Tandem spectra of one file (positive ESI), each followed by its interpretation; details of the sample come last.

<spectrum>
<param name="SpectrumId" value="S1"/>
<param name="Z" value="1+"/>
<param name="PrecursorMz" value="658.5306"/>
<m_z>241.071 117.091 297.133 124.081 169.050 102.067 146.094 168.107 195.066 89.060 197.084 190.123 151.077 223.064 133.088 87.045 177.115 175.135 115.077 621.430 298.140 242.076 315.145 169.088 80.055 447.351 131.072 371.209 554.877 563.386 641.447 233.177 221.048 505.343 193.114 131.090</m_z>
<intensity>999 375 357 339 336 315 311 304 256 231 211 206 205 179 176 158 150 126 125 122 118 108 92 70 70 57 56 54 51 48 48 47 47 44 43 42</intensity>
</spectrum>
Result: Tentative composition C37H72NO8+. Another ion of the same compound would help confirm this. Estimated probability 0.51. Observed at 390 s.
Peak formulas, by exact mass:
87.045 C4H7O2+
115.077 C6H11O2+
117.091 C6H13O2+
131.072 C6H11O3+
169.050 C8H9O4+
169.088 C9H13O3+
175.135 C9H19O3+
190.123 C12H16NO+
195.066 C10H11O4+
241.071 C11H13O6+
297.133 C15H21O6+
315.145 C15H23O7+

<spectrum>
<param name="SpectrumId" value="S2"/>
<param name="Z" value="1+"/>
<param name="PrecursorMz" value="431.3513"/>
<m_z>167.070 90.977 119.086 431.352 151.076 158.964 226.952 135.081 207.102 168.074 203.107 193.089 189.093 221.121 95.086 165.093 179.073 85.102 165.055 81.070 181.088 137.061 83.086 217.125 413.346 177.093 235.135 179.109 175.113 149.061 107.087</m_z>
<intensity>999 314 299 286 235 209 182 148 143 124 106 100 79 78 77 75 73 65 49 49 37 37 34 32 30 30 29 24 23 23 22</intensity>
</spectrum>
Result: Tentative composition C28H47O3+. Estimated probability 0.78. Observed at 396 s.
Peak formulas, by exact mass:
81.070 C6H9+
85.102 C6H13+
95.086 C7H11+
119.086 C9H11+
135.081 C9H11O+
151.076 C9H11O2+
165.055 C9H9O3+
167.070 C9H11O3+
203.107 C13H15O2+
207.102 C12H15O3+
431.352 C28H47O3+ (precursor)
Ranked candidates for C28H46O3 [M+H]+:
CC(=CCC1=C(O)C(C)=C(C)C(=O)C1=O)CCCC(C)CCCC(C)CCCC(C)C 0.14
CC1=C(C)C2=C(CCC(C)(CCCC(C)CCCC(C)CCCC(C)C)O2)C(=O)C1=O 0.12
not listed 0.74

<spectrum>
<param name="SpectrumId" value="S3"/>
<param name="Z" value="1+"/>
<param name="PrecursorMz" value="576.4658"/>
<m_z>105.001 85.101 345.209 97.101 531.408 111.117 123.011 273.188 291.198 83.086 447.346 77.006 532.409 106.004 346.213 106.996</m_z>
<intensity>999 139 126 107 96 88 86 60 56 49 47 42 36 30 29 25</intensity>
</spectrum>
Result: Likely formula C32H62O5S ([M+NH4]+, ion C32H66NO5S+). Likely class: Carboxylic acids and derivatives. Estimated probability 0.81. Observed at 397 s.
Peak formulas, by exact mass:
77.006 C2H5OS+
83.086 C6H11+
85.101 C6H13+
97.101 C7H13+
105.001 C3H5O2S+
111.117 C8H15+
123.011 C3H7O3S+
531.408 C30H59O5S+ (C2H7N lost)
Ranked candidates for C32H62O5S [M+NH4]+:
CCCCCCCCCCCCCCOC(=O)CCS(=O)CCC(=O)OCCCCCCCCCCCC (in silico) 0.19
not listed 0.81

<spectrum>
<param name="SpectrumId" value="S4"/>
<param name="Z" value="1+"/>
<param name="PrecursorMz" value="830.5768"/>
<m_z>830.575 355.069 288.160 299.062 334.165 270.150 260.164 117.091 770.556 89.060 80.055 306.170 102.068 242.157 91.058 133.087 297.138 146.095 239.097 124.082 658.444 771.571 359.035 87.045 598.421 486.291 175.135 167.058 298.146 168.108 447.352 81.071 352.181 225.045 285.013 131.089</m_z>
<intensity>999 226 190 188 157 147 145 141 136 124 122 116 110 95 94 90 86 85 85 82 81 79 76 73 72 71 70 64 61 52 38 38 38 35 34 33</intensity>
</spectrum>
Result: Mass differences fit C2H4O2 to 770.556. Observed at 393 s.

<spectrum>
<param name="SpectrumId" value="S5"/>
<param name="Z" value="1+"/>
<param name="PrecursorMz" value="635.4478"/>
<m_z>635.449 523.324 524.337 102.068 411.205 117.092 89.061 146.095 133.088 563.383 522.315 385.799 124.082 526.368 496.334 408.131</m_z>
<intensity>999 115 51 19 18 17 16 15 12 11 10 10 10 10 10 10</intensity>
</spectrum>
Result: Likely formula C35H64O8 ([M+Na]+, ion C35H64NaO8+). This scan alone may not settle the call. Estimated probability 0.71. Observed at 390 s.
Peak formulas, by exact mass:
117.092 C6H13O2+
523.324 C27H48NaO8+
635.449 C35H64NaO8+ (precursor)

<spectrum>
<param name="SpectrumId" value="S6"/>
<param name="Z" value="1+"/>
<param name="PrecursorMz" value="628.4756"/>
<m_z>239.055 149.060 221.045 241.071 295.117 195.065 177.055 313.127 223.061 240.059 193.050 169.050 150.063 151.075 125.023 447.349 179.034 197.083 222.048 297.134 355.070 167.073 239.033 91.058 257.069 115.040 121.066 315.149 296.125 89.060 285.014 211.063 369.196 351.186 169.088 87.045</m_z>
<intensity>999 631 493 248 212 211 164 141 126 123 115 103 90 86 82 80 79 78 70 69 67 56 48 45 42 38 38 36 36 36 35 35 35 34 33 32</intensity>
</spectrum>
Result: Tentative composition C35H66NO8+. Estimated probability 0.64. Observed at 387 s.
Peak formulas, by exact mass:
125.023 C6H5O3+
149.060 C9H9O2+
151.075 C9H11O2+
169.050 C8H9O4+
177.055 C10H9O3+
179.034 C9H7O4+
193.050 C10H9O4+
195.065 C10H11O4+
221.045 C11H9O5+
223.061 C11H11O5+
239.055 C11H11O6+
241.071 C11H13O6+
295.117 C15H19O6+
297.134 C15H21O6+
313.127 C15H21O7+

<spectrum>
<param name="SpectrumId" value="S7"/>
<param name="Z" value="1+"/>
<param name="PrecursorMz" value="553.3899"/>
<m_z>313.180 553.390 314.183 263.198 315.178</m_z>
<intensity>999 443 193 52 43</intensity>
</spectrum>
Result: Likely formula C30H58O5S ([M+Na]+, ion C30H58NaO5S+). Estimated probability 0.71. Observed at 397 s.
Peak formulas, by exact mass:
263.198 C15H28NaO2+
313.180 C15H30NaO3S+
553.390 C30H58NaO5S+ (precursor)
Ranked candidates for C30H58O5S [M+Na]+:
Didodecyl 3,3'-sulphinylbispropionate, CCCCCCCCCCCCOC(=O)CC[S+]([O-])CCC(=O)OCCCCCCCCCCCC 0.37
not listed 0.63

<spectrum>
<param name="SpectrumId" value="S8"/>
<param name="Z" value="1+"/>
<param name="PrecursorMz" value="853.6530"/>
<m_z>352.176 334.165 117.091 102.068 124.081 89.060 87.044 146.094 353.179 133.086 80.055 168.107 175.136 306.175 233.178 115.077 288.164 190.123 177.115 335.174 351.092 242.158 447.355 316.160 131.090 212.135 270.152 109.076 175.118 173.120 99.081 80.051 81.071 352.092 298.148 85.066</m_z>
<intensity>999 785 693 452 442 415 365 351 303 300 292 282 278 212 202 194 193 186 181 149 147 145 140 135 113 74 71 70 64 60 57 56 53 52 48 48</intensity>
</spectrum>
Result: Not annotated. Observed at 395 s.

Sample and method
Organism: Zea mays
MS platform: Q-Exactive
Preparation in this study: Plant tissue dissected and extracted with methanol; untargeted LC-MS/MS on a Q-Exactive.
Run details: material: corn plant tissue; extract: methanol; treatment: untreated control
Project: Corn-Bacillus Interaction V
Keywords: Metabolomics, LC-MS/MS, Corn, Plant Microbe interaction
